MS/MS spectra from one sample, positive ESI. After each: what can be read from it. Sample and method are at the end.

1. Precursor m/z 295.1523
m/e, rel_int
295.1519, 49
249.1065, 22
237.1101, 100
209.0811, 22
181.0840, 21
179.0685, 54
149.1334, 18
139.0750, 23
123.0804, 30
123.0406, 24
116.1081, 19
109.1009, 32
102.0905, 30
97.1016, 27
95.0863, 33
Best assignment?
Fragments with one fitting formula: 123.0804 C8H11O+, 109.1009 C8H13+, 97.1016 C7H13+. Formula: undetermined. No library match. RT 8.8 min.

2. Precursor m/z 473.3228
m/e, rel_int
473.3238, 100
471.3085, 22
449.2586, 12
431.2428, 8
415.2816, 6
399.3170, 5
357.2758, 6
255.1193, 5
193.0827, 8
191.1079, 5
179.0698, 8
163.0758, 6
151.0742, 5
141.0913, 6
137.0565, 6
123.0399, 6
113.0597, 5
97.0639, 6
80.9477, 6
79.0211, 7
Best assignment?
Fragments with one fitting formula: 141.0913 C8H13O2+, 113.0597 C6H9O2+. Formula: undetermined. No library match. RT 6.1 min.

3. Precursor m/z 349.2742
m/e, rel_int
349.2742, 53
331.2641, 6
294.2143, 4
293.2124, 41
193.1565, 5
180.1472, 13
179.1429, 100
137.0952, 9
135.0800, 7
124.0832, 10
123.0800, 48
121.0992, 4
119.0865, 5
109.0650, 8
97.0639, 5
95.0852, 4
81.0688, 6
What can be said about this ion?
Likely formula C22H36O3 ([M+H]+, ion C22H37O3+). Confidence 0.79. RT 5.6 min.
Annotated peaks: 81.0688 C6H9+ | 95.0852 C7H11+ | 97.0639 C6H9O+ | 109.0650 C7H9O+ | 123.0800 C8H11O+ | 135.0800 C9H11O+ | 137.0952 C9H13O+ | 179.1429 C12H19O+ loss of C10H18O2 | 349.2742 C22H37O3+ (precursor)
Possible structures for C22H36O3 [M+H]+ (probability): CCCC=Cc1oc(CCCCCCCCCCC(=O)O)c(C)c1C (41%) | not listed (59%)

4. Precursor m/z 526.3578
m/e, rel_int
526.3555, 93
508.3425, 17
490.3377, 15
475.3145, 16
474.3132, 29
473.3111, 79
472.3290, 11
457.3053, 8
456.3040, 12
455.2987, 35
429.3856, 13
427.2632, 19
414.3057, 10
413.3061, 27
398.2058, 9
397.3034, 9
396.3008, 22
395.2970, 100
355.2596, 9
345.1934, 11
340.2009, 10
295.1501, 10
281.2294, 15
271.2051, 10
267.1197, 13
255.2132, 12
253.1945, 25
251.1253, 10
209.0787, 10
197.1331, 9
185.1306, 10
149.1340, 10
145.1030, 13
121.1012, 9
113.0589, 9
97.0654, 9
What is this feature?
Fragments with one fitting formula: 121.1012 C9H13+. Formula: undetermined. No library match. RT 4.9 min.

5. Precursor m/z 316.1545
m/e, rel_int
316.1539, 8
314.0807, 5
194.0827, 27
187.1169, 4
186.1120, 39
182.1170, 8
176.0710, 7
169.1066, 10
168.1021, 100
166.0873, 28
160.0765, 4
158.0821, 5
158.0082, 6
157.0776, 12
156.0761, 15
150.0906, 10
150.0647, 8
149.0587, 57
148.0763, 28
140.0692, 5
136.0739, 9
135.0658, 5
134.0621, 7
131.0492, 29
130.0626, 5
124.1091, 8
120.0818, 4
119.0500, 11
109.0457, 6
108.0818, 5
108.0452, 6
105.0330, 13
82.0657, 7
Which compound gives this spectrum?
Likely formula C18H21NO4 ([M+H]+, ion C18H22NO4+). Confidence 0.79. RT 3.9 min.
Annotated peaks: 82.0657 C5H8N+ | 105.0330 C7H5O+ | 108.0452 C6H6NO+ | 131.0492 C9H7O+ loss of C9H15NO3 | 135.0658 C5H11O4+ loss of C13H11N | 148.0763 C9H10NO+ loss of C9H12O3 | 149.0587 C9H9O2+ loss of C9H13NO2 | 150.0906 C9H12NO+ loss of C9H10O3 | 168.1021 C9H14NO2+ loss of C9H8O2 | 176.0710 C10H10NO2+ loss of C8H12O2 | 182.1170 C10H16NO2+ loss of C8H6O2 | 186.1120 C9H16NO3+ loss of C9H6O | 316.1539 C18H22NO4+ (precursor)

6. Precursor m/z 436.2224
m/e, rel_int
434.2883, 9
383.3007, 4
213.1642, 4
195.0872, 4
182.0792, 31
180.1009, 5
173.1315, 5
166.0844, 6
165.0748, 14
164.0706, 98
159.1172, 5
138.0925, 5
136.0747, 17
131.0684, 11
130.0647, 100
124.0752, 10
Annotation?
Best ion formula, uncertain: C25H30N3O4+. Confidence 0.66. RT 4.4 min.
Annotated peaks: 124.0752 C7H10NO+ | 130.0647 C9H8N+ | 136.0747 C8H10NO+ | 159.1172 C12H15+ | 164.0706 C9H10NO2+ | 173.1315 C13H17+ | 180.1009 C10H14NO2+ | 213.1642 C16H21+

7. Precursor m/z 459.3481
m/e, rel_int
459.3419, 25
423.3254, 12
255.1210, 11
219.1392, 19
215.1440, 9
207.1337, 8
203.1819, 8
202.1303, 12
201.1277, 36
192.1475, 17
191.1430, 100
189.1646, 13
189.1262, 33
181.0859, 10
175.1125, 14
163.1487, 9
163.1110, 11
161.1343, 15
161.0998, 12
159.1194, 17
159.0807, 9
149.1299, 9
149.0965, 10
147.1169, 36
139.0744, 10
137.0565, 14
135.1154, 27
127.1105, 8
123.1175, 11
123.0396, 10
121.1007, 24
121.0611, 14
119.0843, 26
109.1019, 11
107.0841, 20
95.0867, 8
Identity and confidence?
Precursor loses 2 H2O to 423.3254. Fragments with one fitting formula: 147.1169 C11H15+, 121.1007 C9H13+. Formula: undetermined. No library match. RT 5.8 min.

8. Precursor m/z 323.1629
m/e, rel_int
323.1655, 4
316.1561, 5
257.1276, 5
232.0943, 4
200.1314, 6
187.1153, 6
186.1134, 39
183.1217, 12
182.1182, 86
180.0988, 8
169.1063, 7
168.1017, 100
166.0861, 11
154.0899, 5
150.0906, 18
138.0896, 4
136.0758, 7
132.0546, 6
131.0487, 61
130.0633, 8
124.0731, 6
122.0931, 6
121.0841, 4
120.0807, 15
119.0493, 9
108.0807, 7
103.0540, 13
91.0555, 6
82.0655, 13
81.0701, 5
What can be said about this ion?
Fragments with one fitting formula: 136.0758 C8H10NO+, 120.0807 C8H10N+, 108.0807 C7H10N+, 103.0540 C8H7+, 82.0655 C5H8N+. Formula: undetermined. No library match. RT 3.8 min.

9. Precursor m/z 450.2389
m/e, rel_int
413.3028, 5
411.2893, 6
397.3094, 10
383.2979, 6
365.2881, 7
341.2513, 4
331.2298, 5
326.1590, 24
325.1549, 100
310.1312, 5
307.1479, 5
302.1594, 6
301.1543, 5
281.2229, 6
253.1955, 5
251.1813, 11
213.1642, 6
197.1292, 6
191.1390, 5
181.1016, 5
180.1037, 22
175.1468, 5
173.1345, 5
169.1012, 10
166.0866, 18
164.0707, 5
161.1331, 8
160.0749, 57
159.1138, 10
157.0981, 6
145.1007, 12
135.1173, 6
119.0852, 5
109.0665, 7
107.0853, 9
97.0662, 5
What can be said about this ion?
Best ion formula, uncertain: C26H32N3O4+. Confidence 0.54. RT 5.2 min.
Annotated peaks: 107.0853 C8H11+ | 119.0852 C9H11+ | 135.1173 C10H15+ | 145.1007 C11H13+ | 160.0749 C10H10NO+ | 161.1331 C12H17+ | 164.0707 C9H10NO2+ | 166.0866 C9H12NO2+ | 169.1012 C13H13+ | 175.1468 C13H19+ | 181.1016 C14H13+ | 191.1390 C8H19N2O3+ | 213.1642 C16H21+ | 253.1955 C19H25+ loss of C7H7N3O4 | 301.1543 C17H21N2O3+ loss of C9H11NO | 307.1479 C24H19+ loss of C2H13N3O4 | 325.1549 C19H21N2O3+ loss of C7H11NO

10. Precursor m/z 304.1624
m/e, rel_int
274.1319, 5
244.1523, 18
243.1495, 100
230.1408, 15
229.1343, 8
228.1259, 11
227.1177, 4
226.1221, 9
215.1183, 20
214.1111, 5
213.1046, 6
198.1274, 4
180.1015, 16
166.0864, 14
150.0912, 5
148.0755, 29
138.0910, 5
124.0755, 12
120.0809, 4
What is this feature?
Fragments with one fitting formula: 166.0864 C9H12NO2+, 124.0755 C7H10NO+. Formula: undetermined. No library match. RT 4.8 min.

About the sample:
Organism: Homo sapiens
MS platform: maXis
Preparation in this study: Fecal extracts analysed by C18 reversed-phase UHPLC with positive-mode LC-MS/MS on a Bruker maXis Impact.
Method: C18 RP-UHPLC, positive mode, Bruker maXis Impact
Material: feces
Treatment: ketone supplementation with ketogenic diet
Time: post supplementation
Title: OSU - STAK - Human Fecal Samples - Ketone Supplementation
MassIVE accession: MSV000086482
